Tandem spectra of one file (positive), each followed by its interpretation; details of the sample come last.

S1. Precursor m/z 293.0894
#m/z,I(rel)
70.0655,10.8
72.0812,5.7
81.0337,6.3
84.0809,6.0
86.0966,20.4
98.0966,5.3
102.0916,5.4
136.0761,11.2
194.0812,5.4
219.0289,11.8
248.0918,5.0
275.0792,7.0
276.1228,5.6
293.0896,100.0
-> Mass differences fit H2O to 275.0792. Ranked ion formulas (unconfirmed): C10H18N2O6P+, score 0.71. The first would be C10H17N2O6P as [M+H]+. If C10H18N2O6P+: fragment formulas: 275.0792 C10H16N2O5P+, 194.0812 C10H12NO3+, 136.0761 C8H10NO+, 102.0916 C5H12NO+, 98.0966 C6H12N+, 86.0966 C5H12N+, 84.0809 C5H10N+, 81.0337 C5H5O+, 72.0812 C4H10N+, 70.0655 C4H8N+. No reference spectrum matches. RT = 2.3 min

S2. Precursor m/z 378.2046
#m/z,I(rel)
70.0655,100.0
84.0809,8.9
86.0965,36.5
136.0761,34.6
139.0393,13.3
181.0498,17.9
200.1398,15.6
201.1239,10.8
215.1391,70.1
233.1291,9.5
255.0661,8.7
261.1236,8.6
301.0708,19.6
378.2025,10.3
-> Small ions: 139.0393 C7H7O3+, 136.0761 C8H10NO+, 86.0965 C5H12N+, 84.0809 C5H10N+, 70.0655 C4H8N+. Possible markers: 136.0761 (tyrosine immonium), 86.0965 (leucine or isoleucine immonium), 70.0655 (proline immonium). No confident formula. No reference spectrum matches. RT = 2.2 min

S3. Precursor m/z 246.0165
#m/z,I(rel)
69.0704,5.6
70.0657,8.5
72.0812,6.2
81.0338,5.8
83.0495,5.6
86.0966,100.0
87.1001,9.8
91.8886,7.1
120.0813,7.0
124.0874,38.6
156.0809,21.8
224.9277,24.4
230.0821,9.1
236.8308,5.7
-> Small ions: 83.0495 C5H7O+, 81.0338 C5H5O+, 70.0657 C4H8N+. No confident formula. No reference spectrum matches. RT = 1.9 min

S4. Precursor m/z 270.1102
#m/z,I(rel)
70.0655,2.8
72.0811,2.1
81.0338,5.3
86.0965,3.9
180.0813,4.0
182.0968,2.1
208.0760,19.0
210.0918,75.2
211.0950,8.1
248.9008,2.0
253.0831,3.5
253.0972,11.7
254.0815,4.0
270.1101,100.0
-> Small ions: 86.0965 C5H12N+, 81.0338 C5H5O+. Ranked ion formulas (unconfirmed): C14H17NNaO3+, score 0.08. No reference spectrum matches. RT = 2.3 min

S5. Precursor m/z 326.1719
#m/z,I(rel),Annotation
70.0656,11.2,C4H8N+
72.0812,8.9,C4H10N+
86.0967,11.5,C5H12N+
110.0716,11.2,C5H8N3+
116.0711,10.8,C5H10NO2+
127.0395,7.9,C6H7O3+ (loss of C9H17N3O2)
185.1657,6.9,C10H21N2O+ (loss of C5H3NO4)
233.0130,15.2,
261.0078,18.7,
265.1555,7.0,C14H21N2O3+ (loss of CH3NO2)
280.1658,100.0,C14H22N3O3+ (loss of CH2O2)
281.1696,18.3,
309.0121,9.2,
326.1719,64.2,C15H24N3O5+ (precursor)
-> Likely formula C15H23N3O5 ([M+H]+, ion C15H24N3O5+). RT = 2.0 min.
Possible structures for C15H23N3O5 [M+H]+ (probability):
- O=C(O)CCCCCCCC(=O)NC(Cc1cnc[nH]1)C(=O)O (in silico) (13%)
- not listed (87%)

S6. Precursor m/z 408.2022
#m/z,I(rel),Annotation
62.0605,100.0,C2H8NO+
86.0965,24.0,C5H12N+
123.0443,16.6,C7H7O2+
136.0763,11.5,C8H10NO+
137.0602,21.8,C8H9O2+
147.0444,36.4,C9H7O2+
163.0755,52.0,C10H11O2+
181.0863,27.3,C10H13O3+
189.0914,21.7,C12H13O2+
201.1239,12.3,
207.1021,26.2,C12H15O3+
273.1128,11.7,C16H17O4+ (loss of C5H13NO3)
299.1278,15.7,C18H19O4+ (loss of C3H11NO3)
317.1390,14.2,C18H21O5+ (loss of C3H9NO2)
-> Likely formula C21H29NO7 ([M+H]+, ion C21H30NO7+). RT = 2.3 min

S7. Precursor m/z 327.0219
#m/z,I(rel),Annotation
70.0656,11.1,
72.0813,13.4,
84.0810,8.2,
86.0967,12.4,
114.0917,5.9,
116.0710,15.8,
127.0396,17.7,C6H7O3+ (loss of C5H4N4OS2)
162.0126,10.6,C7H4N3S+ (loss of C4H7NO4S)
183.0657,8.7,
190.0075,6.1,
233.0130,58.3,C9H5N4O2S+ (loss of C2H6O2S)
261.0079,100.0,
262.0122,9.0,
309.0114,47.9,C11H9N4O3S2+ (loss of H2O)
-> [M+H]+ of C11H10N4O4S2, probably Hirudonucleodisulfide b, CSc1c(C(O)CO)sc2nc3[nH]c(=O)[nH]c(=O)c3nc12. Likely class: Pteridines and derivatives. RT = 1.9 min.
Possible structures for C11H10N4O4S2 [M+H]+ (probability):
- Hirudonucleodisulfide b, CSc1c(C(O)CO)sc2nc3[nH]c(=O)[nH]c(=O)c3nc12 (72%)
- not listed (28%)

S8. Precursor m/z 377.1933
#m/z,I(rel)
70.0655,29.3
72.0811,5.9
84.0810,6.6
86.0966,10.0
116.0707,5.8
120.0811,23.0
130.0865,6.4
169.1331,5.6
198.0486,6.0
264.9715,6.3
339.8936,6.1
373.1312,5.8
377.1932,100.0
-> Small ions: 130.0865 C6H12NO2+, 120.0811 C8H10N+, 116.0707 C5H10NO2+, 86.0966 C5H12N+, 84.0810 C5H10N+, 72.0811 C4H10N+, 70.0655 C4H8N+. Possible markers: 120.0811 (phenylalanine immonium), 86.0966 (leucine or isoleucine immonium), 84.0810 (lysine or pipecolate immonium). No confident formula. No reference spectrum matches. RT = 1.9 min

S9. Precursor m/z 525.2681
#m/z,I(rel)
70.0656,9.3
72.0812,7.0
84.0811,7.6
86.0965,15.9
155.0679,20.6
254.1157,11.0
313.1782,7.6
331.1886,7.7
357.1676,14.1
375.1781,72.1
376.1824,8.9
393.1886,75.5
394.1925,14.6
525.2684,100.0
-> Small ions: 86.0965 C5H12N+, 84.0811 C5H10N+, 72.0812 C4H10N+, 70.0656 C4H8N+. Possible markers: 86.0965 (leucine or isoleucine immonium). No confident formula. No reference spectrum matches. RT = 2.4 min

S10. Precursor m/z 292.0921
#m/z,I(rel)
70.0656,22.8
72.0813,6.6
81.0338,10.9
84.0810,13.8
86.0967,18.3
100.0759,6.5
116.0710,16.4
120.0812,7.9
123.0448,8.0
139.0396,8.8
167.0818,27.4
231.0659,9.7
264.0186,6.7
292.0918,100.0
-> Small ions: 167.0818 C8H11N2O2+, 139.0396 C7H7O3+, 120.0812 C8H10N+, 116.0710 C5H10NO2+, 100.0759 C5H10NO+, 86.0967 C5H12N+, 84.0810 C5H10N+, 81.0338 C5H5O+, 72.0813 C4H10N+, 70.0656 C4H8N+. Possible markers: 120.0812 (phenylalanine immonium), 86.0967 (leucine or isoleucine immonium), 84.0810 (lysine or pipecolate immonium). No confident formula. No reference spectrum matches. RT = 2.0 min

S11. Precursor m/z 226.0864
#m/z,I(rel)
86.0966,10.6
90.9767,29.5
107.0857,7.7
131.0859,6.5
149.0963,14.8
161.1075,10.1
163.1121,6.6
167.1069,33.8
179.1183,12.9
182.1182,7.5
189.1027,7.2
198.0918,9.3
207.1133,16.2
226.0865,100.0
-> Ion formula probably C14H12NO2+. Another ion of the same compound would help confirm this. RT = 2.1 min

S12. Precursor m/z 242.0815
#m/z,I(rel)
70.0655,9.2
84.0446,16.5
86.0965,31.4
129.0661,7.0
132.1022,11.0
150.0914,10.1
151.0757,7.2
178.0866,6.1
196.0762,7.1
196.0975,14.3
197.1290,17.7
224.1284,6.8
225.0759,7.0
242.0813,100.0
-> Mass differences fit CH2O2 to 196.0762. Small ions: 86.0965 C5H12N+, 84.0446 C4H6NO+, 70.0655 C4H8N+. Possible markers: 86.0965 (leucine or isoleucine immonium), 84.0446 (glutamate or glutamine fragment), 70.0655 (proline immonium). No confident formula. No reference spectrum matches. RT = 2.2 min

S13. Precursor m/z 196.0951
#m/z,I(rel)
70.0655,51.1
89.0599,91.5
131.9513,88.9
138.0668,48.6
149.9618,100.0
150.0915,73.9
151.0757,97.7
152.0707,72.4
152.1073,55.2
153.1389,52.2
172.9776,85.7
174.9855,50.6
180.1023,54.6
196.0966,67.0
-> Ion formula probably C8H15NNaO3+. Another ion of the same compound would help confirm this. RT = 2.3 min

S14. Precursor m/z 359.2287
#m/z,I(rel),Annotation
70.0656,21.5,C4H8N+
72.0811,30.5,C4H10N+
83.0607,14.0,C4H7N2+
84.0446,12.6,C4H6NO+
86.0966,100.0,C5H12N+
132.1023,87.4,C6H14NO2+
167.0817,56.1,C8H11N2O2+ (loss of C8H20N2O3)
182.1293,80.8,C9H16N3O+ (loss of C7H15NO4)
183.1134,72.7,C9H15N2O2+ (loss of C7H16N2O3)
200.1402,31.6,C9H18N3O2+ (loss of C7H13NO3)
210.1244,20.4,C10H16N3O2+ (loss of C6H15NO3)
228.1346,15.6,C10H18N3O3+ (loss of C6H13NO2)
272.1279,11.9,
341.2182,16.3,C16H29N4O4+ (loss of H2O)
-> Tentatively Gln-Val-Leu, CC(C)CC(NC(=O)C(NC(=O)C(N)CCC(N)=O)C(C)C)C(=O)O or a related isomer (C16H30N4O5, [M+H]+). RT = 2.0 min.
Possible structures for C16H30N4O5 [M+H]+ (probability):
- Gln-Val-Leu, CC(C)CC(NC(=O)C(NC(=O)C(N)CCC(N)=O)C(C)C)C(=O)O (33%)
- Gln-Val-Ile, CCC(C)C(NC(=O)C(NC(=O)C(N)CCC(N)=O)C(C)C)C(=O)O (12%)
- not listed (55%)

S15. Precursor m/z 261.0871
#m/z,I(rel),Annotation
70.0655,10.4,C4H8N+ (loss of C9H5NO4)
74.0240,9.4,C2H4NO2+ (loss of C11H9NO2)
81.0338,18.1,C5H5O+ (loss of C8H8N2O3)
86.0966,40.0,
116.0709,24.5,
120.0811,28.4,C8H10N+ (loss of C5H3NO4)
130.0868,7.1,
136.0761,5.7,C8H10NO+ (loss of C5H3NO3)
142.0655,9.1,C10H8N+ (loss of C3H5NO4)
145.0765,27.7,C9H9N2+ (loss of C4H4O4)
148.0973,25.9,
170.0604,54.0,C11H8NO+ (loss of C2H5NO3)
188.0712,100.0,C11H10NO2+ (loss of C2H3NO2)
189.0744,12.5,
-> [M+H]+ of C13H12N2O4; best candidate, uncertain: O=C(O)C1Cc2c([nH]c3ccccc23)C(C(=O)O)N1. RT = 2.0 min.
Possible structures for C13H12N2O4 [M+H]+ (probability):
- O=C(O)C1Cc2c([nH]c3ccccc23)C(C(=O)O)N1 (52%)
- O=CC(=O)NC(Cc1c[nH]c2ccccc12)C(=O)O (in silico) (3%)
- not listed (45%)

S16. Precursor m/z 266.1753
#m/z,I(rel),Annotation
71.0495,4.9,C4H7O+ (loss of C11H17NO2)
72.0812,6.8,C4H10N+ (loss of C11H14O3)
84.0809,4.5,C5H10N+ (loss of C10H14O3)
86.0965,5.4,C5H12N+ (loss of C10H12O3)
120.0810,10.1,C8H10N+ (loss of C7H14O3)
136.0764,4.2,C8H10NO+ (loss of C7H14O2)
152.0707,5.6,C8H10NO2+ (loss of C7H14O)
154.0477,7.1,
154.0843,6.2,
204.1385,7.0,C13H18NO+ (loss of C2H6O2)
248.1278,4.7,
249.0754,5.0,
250.1069,4.2,
266.1753,100.0,C15H24NO3+ (precursor)
-> Likely formula C15H23NO3 ([M+H]+, ion C15H24NO3+). RT = 2.3 min

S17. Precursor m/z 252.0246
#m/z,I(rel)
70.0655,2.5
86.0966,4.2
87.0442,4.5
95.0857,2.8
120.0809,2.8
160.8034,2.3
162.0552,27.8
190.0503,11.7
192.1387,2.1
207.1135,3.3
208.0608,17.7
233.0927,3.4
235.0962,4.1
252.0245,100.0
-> No confident formula. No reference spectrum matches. RT = 1.9 min

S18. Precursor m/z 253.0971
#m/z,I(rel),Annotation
84.0810,5.5,
87.0442,5.6,C4H7O2+ (loss of C11H6N2)
148.1125,4.8,
181.0722,3.0,
207.1132,4.5,
208.0760,36.8,C14H10NO+ (loss of CH3NO)
208.0972,2.8,
209.0802,7.3,
210.0917,100.0,C14H12NO+ (loss of HNCO)
211.0952,16.4,
211.1444,4.3,
236.0708,7.0,C15H10NO2+ (loss of NH3)
236.0917,3.4,
253.0972,54.0,C15H13N2O2+ (precursor)
-> Tentatively Oxcarbazepine, NC(=O)N1c2ccccc2CC(=O)c2ccccc21 or a related isomer (C15H12N2O2, [M+H]+). Likely class: Benzazepines. RT = 2.1 min.
Possible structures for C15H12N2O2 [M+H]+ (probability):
- Oxcarbazepine, NC(=O)N1c2ccccc2CC(=O)c2ccccc21 (35%)
- NC(=O)N1C2=CC3OC3C=C2C=Cc2ccccc21 (10%)
- Carbamazepine-10,11-epoxide, NC(=O)N1c2ccccc2C2OC2c2ccccc21 (4%)
- 2-Hydroxycarbamazepine, NC(=O)N1c2ccccc2C=Cc2cc(O)ccc21 (3%)
- not listed (48%)

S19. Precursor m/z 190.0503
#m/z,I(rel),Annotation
71.0495,10.6,
100.0758,4.7,
105.9633,6.7,
116.9665,6.7,
128.0197,12.8,
131.0861,5.5,
139.9827,7.0,
145.0653,10.3,
145.1013,4.1,
155.0705,4.8,
162.0551,100.0,C9H8NO2+ (loss of CO)
163.0584,4.5,
167.9771,22.3,
173.0966,13.6,
-> [M+H]+ of C10H7NO3, probably Kynurenic acid, O=C(O)c1cc(=O)c2ccccc2[nH]1. Likely class: Quinolines and derivatives. This scan alone may not settle the call. RT = 2.1 min.
Possible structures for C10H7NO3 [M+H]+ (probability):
- Kynurenic acid, O=C(O)c1cc(=O)c2ccccc2[nH]1 (72%)
- not listed (28%)

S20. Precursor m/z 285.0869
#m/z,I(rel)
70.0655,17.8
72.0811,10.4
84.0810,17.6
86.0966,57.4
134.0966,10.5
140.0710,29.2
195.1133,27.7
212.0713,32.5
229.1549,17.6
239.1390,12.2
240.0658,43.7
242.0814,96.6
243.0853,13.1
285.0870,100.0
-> Ion formula probably C15H13N2O4+. This scan alone may not settle the call. RT = 2.2 min

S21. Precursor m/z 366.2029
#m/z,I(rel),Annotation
72.0811,4.9,C4H10N+
84.0809,4.1,C5H10N+
86.0966,94.0,C5H12N+
87.0999,5.1,
120.0812,13.0,C8H10N+
136.0763,7.8,C8H10NO+
155.0431,4.8,
157.1337,100.0,C8H17N2O+
158.1367,9.4,
165.0549,6.8,C9H9O3+
182.0819,10.0,C9H12NO3+ (loss of C9H16N2O2)
185.1286,13.0,C9H17N2O2+ (loss of C9H11NO3)
233.1650,6.2,C14H21N2O+ (loss of C4H7NO4)
268.1266,4.3,
-> Tentatively Ala-Ile-Tyr, CCC(C)C(NC(=O)C(C)N)C(=O)NC(Cc1ccc(O)cc1)C(=O)O or a related isomer (C18H27N3O5, [M+H]+). Likely class: Polypeptides. RT = 2.2 min.
Possible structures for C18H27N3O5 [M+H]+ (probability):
- Ile-Ala-Tyr, CCC(C)C(N)C(=O)NC(C)C(=O)NC(Cc1ccc(O)cc1)C(=O)O (17%)
- Ala-Ile-Tyr, CCC(C)C(NC(=O)C(C)N)C(=O)NC(Cc1ccc(O)cc1)C(=O)O (10%)
- Leu-Ala-Tyr, CC(C)CC(N)C(=O)NC(C)C(=O)NC(Cc1ccc(O)cc1)C(=O)O (6%)
- not listed (67%)

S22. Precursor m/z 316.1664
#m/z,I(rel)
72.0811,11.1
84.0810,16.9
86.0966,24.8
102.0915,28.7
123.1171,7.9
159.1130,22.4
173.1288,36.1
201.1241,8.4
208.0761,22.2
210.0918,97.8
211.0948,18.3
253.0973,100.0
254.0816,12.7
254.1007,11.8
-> Small ions: 123.1171 C9H15+, 102.0915 C5H12NO+, 86.0966 C5H12N+, 84.0810 C5H10N+, 72.0811 C4H10N+. Possible markers: 86.0966 (leucine or isoleucine immonium), 84.0810 (lysine or pipecolate immonium). Ranked ion formulas (unconfirmed): C17H22N3O3+, score 0.09. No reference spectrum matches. RT = 2.2 min

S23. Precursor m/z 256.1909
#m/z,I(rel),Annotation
70.0654,7.2,C4H8N+ (loss of C10H18O3)
84.0809,7.0,C5H10N+ (loss of C9H16O3)
89.0598,4.5,
98.0965,7.1,C6H12N+ (loss of C8H14O3)
134.0817,3.2,C5H12NO3+ (loss of C9H14)
163.1231,7.7,
166.0866,3.3,
192.1022,3.9,
193.0858,2.9,
220.1698,4.6,C14H22NO+ (loss of 2 H2O)
232.9233,3.8,
238.1800,13.6,C14H24NO2+ (loss of H2O)
239.1492,5.6,
256.1909,100.0,C14H26NO3+ (precursor)
-> Ion formula probably C14H26NO3+. RT = 2.1 min

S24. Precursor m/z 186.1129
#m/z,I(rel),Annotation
55.9349,25.0,
71.0495,10.6,C4H7O+ (loss of C5H9NO2)
90.9478,10.5,
100.0757,12.1,C5H10NO+ (loss of C4H6O2)
105.9350,16.0,
109.0650,13.1,C7H9O+ (loss of C2H7NO2)
119.9754,11.7,
124.0761,20.6,C7H10NO+ (loss of C2H6O2)
126.0918,14.9,C7H12NO+ (loss of C2H4O2)
128.9511,17.4,
140.1074,36.6,C8H14NO+ (loss of CH2O2)
146.9616,11.3,
163.9404,25.9,
168.1022,100.0,C9H14NO2+ (loss of H2O)
-> Likely formula C9H15NO3 ([M+H]+, ion C9H16NO3+). RT = 2.0 min

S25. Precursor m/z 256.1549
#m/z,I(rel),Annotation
70.0655,8.7,C4H8N+ (loss of C9H14O4)
86.0965,10.8,C5H12N+ (loss of C8H10O4)
89.0598,11.9,C4H9O2+ (loss of C9H13NO2)
91.8886,11.3,
98.0965,100.0,C6H12N+ (loss of C7H10O4)
133.0864,12.3,C6H13O3+ (loss of C7H9NO)
136.0759,25.6,C8H10NO+ (loss of C5H12O3)
164.0708,72.6,
165.0546,13.8,
182.0818,78.8,C9H12NO3+ (loss of C4H10O)
210.1129,64.4,C11H16NO3+ (loss of C2H6O)
228.1235,18.8,C11H18NO4+ (loss of C2H4)
239.1489,13.9,
256.1544,80.6,C13H22NO4+ (precursor)
-> Ion formula probably C13H22NO4+. RT = 1.9 min

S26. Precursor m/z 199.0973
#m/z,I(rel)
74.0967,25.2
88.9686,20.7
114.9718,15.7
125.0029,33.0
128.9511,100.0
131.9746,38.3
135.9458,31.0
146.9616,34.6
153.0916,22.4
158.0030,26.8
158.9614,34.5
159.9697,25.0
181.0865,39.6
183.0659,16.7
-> Ion formula probably C10H15O4+. This scan alone may not settle the call. Much of the strong signal is not assigned to this ion. RT = 2.1 min

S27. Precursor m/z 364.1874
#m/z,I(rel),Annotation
70.0655,94.9,C4H8N+
74.0605,15.2,C3H8NO+
86.0966,67.8,C5H12N+
101.0713,15.7,C4H9N2O+
116.0712,13.2,C5H10NO2+
120.0810,41.8,C8H10N+
136.0764,22.0,C8H10NO+
157.1335,39.9,C8H17N2O+
171.1135,14.8,C8H15N2O2+ (loss of C10H11NO3)
217.1186,12.4,C9H17N2O4+ (loss of C9H9NO)
221.1288,100.0,C12H17N2O2+ (loss of C6H9NO3)
249.1237,26.2,C13H17N2O3+ (loss of C5H9NO2)
263.1397,36.1,C14H19N2O3+ (loss of C4H7NO2)
364.1890,32.9,C18H26N3O5+ (precursor)
-> Ion formula probably C18H26N3O5+. Another ion of the same compound would help confirm this. RT = 2.3 min

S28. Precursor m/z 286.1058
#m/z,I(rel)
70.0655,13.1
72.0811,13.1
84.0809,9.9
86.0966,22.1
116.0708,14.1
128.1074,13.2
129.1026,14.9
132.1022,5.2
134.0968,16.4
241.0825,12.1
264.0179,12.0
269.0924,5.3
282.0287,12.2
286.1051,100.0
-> Small ions: 134.0968 C9H12N+, 132.1022 C6H14NO2+, 129.1026 C6H13N2O+, 128.1074 C7H14NO+, 116.0708 C5H10NO2+, 86.0966 C5H12N+, 84.0809 C5H10N+, 72.0811 C4H10N+, 70.0655 C4H8N+. Possible markers: 86.0966 (leucine or isoleucine immonium), 84.0809 (lysine or pipecolate immonium), 70.0655 (proline immonium). No confident formula. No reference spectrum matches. RT = 2.1 min

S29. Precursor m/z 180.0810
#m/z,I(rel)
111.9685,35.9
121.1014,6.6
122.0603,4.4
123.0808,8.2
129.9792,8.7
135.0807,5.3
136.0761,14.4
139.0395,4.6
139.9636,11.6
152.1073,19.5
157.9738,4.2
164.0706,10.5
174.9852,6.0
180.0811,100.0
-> No confident formula. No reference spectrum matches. RT = 2.4 min
